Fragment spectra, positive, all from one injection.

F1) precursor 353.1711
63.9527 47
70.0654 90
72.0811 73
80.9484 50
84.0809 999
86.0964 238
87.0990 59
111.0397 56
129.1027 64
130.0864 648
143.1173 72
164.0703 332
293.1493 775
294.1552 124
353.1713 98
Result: Tentative composition C17H25N2O6+. Another ion of the same compound would help confirm this. Estimated probability 0.57. Retention 2.0 min.
Assigned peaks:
70.0654: C4H8N+
72.0811: C4H10N+
84.0809: C5H10N+
86.0964: C5H12N+
129.1027: C6H13N2O+
130.0864: C6H12NO2+
143.1173: C7H15N2O+
164.0703: C9H10NO2+
293.1493: C15H21N2O4+ (loss of C2H4O2)
353.1713: precursor

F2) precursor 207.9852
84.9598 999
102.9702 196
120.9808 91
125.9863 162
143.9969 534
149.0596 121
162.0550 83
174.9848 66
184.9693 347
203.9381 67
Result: Reads as inorganic or metal-containing ion. Estimated probability 0.80. Retention 1.7 min.

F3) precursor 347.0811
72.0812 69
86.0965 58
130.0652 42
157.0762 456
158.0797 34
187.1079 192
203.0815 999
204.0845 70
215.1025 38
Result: Candidate ion formulas, none certain: C15H15N4O4S+ (score 0.68, explains 95%). Top candidate: [M+H]+ of C15H14N4O4S. Under C15H15N4O4S+: assigned ions: 203.0815 C11H11N2O2+, 157.0762 C10H9N2+, 130.0652 C9H8N+. Retention 2.1 min.

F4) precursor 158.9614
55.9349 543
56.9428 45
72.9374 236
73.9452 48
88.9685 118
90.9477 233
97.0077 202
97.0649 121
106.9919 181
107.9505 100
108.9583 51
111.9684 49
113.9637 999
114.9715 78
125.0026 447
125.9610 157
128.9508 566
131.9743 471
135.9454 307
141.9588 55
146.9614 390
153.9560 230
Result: Reads as inorganic or metal-containing ion. Estimated probability 0.80. Retention 2.0 min.

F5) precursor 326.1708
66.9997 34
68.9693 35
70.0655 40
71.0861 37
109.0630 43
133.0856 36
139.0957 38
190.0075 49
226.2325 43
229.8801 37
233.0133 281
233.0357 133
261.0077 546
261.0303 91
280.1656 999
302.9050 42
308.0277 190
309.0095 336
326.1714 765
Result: Tentative composition C15H24N3O5+. Retention 1.7 min.

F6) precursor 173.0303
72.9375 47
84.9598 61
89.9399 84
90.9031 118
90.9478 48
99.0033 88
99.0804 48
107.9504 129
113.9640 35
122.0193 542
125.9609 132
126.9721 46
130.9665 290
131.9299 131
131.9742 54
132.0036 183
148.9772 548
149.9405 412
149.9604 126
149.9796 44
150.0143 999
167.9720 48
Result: Reads as inorganic or metal-containing ion. Estimated probability 0.80. Retention 1.7 min.

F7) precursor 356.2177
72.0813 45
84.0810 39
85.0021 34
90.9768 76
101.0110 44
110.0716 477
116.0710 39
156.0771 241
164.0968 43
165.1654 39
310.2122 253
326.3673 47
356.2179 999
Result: C17H30N3O5+; most likely C17H29N3O5 as [M+H]+. No structure assigned. Class: Carboxylic acids and derivatives. This scan alone may not settle the call. Estimated probability 0.80. Retention 2.0 min.
Assigned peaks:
72.0813: C4H10N+
84.0810: C5H10N+
110.0716: C5H8N3+
116.0710: C5H10NO2+
156.0771: C6H10N3O2+
310.2122: C16H28N3O3+ (loss of CH2O2)
356.2179: precursor

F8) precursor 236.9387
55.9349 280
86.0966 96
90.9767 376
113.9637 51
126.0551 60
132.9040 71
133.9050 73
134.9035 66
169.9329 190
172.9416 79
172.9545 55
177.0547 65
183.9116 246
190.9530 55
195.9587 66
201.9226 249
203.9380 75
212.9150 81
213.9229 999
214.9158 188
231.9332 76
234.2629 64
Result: Reads as inorganic or metal-containing ion. Estimated probability 0.80. Retention 1.9 min.

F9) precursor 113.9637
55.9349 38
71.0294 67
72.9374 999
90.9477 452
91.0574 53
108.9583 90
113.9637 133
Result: Probably not a sample metabolite as such: iron adduct ion, FeC2H4NO+. Estimated probability 0.97. Retention 1.8 min.

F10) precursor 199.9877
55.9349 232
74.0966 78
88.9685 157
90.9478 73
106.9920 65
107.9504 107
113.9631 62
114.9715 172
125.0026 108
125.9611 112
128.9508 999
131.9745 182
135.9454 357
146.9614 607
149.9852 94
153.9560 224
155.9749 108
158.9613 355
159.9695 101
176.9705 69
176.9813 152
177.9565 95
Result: Reads as inorganic or metal-containing ion. Estimated probability 0.80. Retention 1.9 min.

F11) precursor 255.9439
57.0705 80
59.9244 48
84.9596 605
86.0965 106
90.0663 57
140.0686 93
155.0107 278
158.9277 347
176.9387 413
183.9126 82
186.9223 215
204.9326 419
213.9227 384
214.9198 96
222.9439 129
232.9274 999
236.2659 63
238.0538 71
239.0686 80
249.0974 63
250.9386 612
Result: Reads as inorganic or metal-containing ion. Estimated probability 0.80. Retention 1.9 min.

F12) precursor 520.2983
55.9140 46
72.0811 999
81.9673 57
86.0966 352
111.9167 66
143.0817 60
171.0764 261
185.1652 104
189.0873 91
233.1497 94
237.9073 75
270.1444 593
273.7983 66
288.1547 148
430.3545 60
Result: Tentatively Seryl-Threonyl-Valyl-Leucyl-Threonine, CC(C)CC(NC(=O)C(NC(=O)C(NC(=O)C(N)CO)C(C)O)C(C)C)C(=O)NC(C(=O)O)C(C)O or a related isomer (C22H41N5O9, [M+H]+). Estimated probability 0.51. Retention 1.9 min.
Assigned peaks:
72.0811: C4H10N+
86.0966: C5H12N+
143.0817: C6H11N2O2+
171.0764: C7H11N2O3+
185.1652: C10H21N2O+
189.0873: C7H13N2O4+
233.1497: C10H21N2O4+
270.1444: C12H20N3O4+
288.1547: C12H22N3O5+
Candidates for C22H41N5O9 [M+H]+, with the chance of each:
Seryl-Threonyl-Valyl-Leucyl-Threonine, CC(C)CC(NC(=O)C(NC(=O)C(NC(=O)C(N)CO)C(C)O)C(C)C)C(=O)NC(C(=O)O)C(C)O: 51%
none of these: 49%

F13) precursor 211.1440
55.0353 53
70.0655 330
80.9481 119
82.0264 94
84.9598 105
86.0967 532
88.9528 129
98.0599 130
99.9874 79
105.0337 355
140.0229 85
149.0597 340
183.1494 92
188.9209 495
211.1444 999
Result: Tentatively Cyclo(proline-leucine), CC(C)CC1NC(=O)C2CCCN2C1=O or a related isomer (C11H18N2O2, [M+H]+). Retention 1.8 min.

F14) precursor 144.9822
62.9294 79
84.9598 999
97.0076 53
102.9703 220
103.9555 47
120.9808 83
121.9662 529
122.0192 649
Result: Reads as inorganic or metal-containing ion. Estimated probability 0.80. Retention 1.8 min.

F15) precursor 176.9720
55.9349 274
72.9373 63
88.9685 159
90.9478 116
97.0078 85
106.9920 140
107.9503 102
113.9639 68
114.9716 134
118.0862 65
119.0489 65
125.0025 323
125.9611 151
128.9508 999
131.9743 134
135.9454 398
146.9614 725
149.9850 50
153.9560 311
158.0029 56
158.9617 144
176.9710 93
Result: Reads as inorganic or metal-containing ion. Estimated probability 0.80. Retention 1.8 min.

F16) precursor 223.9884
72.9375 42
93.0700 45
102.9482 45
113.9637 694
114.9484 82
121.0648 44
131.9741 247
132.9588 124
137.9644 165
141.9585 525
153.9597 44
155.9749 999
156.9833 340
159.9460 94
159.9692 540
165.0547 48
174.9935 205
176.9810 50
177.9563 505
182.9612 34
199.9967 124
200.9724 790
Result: Reads as inorganic or metal-containing ion. Estimated probability 0.80. Retention 2.0 min.

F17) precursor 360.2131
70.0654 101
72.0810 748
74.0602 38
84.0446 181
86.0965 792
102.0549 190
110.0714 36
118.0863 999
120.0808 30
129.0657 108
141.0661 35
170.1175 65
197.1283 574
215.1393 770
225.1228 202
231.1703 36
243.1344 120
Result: Tentatively Glu-Ile-Val, CCC(C)C(NC(=O)C(N)CCC(=O)O)C(=O)NC(C(=O)O)C(C)C or a related isomer (C16H29N3O6, [M+H]+). Class: Polypeptides. Estimated probability 0.52. Retention 2.1 min.
Assigned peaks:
70.0654: C4H8N+
72.0810: C4H10N+
84.0446: C4H6NO+
86.0965: C5H12N+
102.0549: C4H8NO2+
118.0863: C5H12NO2+
129.0657: C5H9N2O2+
170.1175: C9H16NO2+
197.1283: C10H17N2O2+
215.1393: C10H19N2O3+
225.1228: C11H17N2O3+
243.1344: C11H19N2O4+
Candidates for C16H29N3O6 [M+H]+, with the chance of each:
Glu-Ile-Val, CCC(C)C(NC(=O)C(N)CCC(=O)O)C(=O)NC(C(=O)O)C(C)C: 34%
Glu-Leu-Val, CC(C)CC(NC(=O)C(N)CCC(=O)O)C(=O)NC(C(=O)O)C(C)C: 9%
none of these: 57%

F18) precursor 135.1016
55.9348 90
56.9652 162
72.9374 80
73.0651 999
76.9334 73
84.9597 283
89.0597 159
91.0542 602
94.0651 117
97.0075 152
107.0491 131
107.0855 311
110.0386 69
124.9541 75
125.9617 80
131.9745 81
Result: Tentatively 2-(2-Ethoxyethoxy)ethanol, CCOCCOCCO or a related isomer (C6H14O3, [M+H]+). Retention 1.9 min.

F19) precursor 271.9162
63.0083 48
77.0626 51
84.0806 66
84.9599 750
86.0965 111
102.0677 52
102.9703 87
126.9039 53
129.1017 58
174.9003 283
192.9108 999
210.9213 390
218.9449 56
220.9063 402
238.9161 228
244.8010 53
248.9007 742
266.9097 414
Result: Reads as inorganic or metal-containing ion. Estimated probability 0.80. Retention 2.1 min.

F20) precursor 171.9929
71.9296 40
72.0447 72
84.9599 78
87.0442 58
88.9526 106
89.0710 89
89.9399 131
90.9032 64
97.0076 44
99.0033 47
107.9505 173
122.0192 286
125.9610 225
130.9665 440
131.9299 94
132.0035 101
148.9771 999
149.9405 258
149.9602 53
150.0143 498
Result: Reads as inorganic or metal-containing ion. Estimated probability 0.80. Retention 2.0 min.

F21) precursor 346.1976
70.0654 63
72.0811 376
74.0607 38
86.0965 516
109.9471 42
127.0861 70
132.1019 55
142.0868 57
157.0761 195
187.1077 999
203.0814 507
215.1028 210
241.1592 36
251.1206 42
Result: Tentatively Asp-Val-Leu, CC(C)CC(NC(=O)C(NC(=O)C(N)CC(=O)O)C(C)C)C(=O)O or a related isomer (C15H27N3O6, [M+H]+). Class: Polypeptides. Estimated probability 0.50. Retention 2.1 min.
Assigned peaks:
70.0654: C4H8N+
72.0811: C4H10N+
86.0965: C5H12N+
127.0861: C6H11N2O+
132.1019: C6H14NO2+
142.0868: C7H12NO2+
157.0761: C10H9N2+
187.1077: C8H15N2O3+
215.1028: C9H15N2O4+
Candidates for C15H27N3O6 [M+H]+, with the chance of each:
Asp-Val-Leu, CC(C)CC(NC(=O)C(NC(=O)C(N)CC(=O)O)C(C)C)C(=O)O: 29%
Asp-Val-Ile, CCC(C)C(NC(=O)C(NC(=O)C(N)CC(=O)O)C(C)C)C(=O)O: 12%
none of these: 59%

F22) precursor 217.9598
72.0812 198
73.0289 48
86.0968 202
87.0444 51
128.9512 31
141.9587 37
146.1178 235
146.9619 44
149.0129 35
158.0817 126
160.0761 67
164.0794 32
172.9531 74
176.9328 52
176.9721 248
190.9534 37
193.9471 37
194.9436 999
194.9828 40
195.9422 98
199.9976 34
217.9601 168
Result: Reads as inorganic or metal-containing ion. Estimated probability 0.80. Retention 1.9 min.

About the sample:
Organism or sample type: Mus musculus
Mass spectrometer: Q Exactive
Preparation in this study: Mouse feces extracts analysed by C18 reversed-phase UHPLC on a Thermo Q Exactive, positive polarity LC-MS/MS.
Genotype: Fpr1 knockout
Medium: high-fat diet
Material: feces
Project: SEED - Fpr1
Keywords: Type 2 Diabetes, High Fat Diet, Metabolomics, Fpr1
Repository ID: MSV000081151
